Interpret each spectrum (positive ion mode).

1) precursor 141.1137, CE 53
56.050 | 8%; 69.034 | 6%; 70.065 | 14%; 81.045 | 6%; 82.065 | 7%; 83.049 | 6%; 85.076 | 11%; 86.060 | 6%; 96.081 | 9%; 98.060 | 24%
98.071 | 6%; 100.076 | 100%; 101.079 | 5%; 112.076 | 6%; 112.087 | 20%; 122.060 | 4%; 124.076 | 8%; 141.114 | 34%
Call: The ion is C6H13N4+. RT = 6.2 min

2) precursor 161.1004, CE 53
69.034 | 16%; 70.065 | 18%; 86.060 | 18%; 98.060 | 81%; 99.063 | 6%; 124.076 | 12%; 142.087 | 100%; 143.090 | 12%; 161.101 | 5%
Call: Ion C7H14NO3+, likely [M+H]+ of C7H13NO3; structure open. What was isolated is the M+1 isotope of that ion. Confidence 0.93. RT = 6.2 min

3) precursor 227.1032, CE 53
67.054 | 15% <C5H7+>; 70.065 | 83% <C4H8N+>; 84.045 | 81% <C4H6NO+>; 91.054 | 13% <C7H7+>; 100.112 | 26%; 109.076 | 17% <C6H9N2+>; 110.060 | 14% <C6H8NO+>; 111.044 | 17% <C6H7O2+>; 116.071 | 100% <C5H10NO2+>; 126.055 | 20% <C6H8NO2+>
133.032 | 28%; 133.101 | 14%; 167.070 | 14% <C9H11O3+ (loss of CH4N2O)>; 181.097 | 16% <C9H13N2O2+ (loss of CH2O2)>; 208.097 | 13%; 209.093 | 18% <C10H13N2O3+ (loss of H2O)>; 210.112 | 14%; 227.103 | 62% <C10H15N2O4+ (precursor)>
Call: Ion C10H15N2O4+, likely [M+H]+ of C10H14N2O4; structure open. Confidence 0.85. The spectrum may be mixed. RT = 6.2 min

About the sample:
Source given for the study: Mus musculus
Mass spectrometer: Thermo Q Exactive Orbitrap
Preparation in this study: Stool homogenized in 50% acetonitrile, extracted with cold methanol containing labelled internal standards; 10 uL injected on HILIC (ZIC-pHILIC) LC-MS, Q Exactive Orbitrap, full scan with polarity switching, 85-1275 m/z; IDEOM processing.
Sample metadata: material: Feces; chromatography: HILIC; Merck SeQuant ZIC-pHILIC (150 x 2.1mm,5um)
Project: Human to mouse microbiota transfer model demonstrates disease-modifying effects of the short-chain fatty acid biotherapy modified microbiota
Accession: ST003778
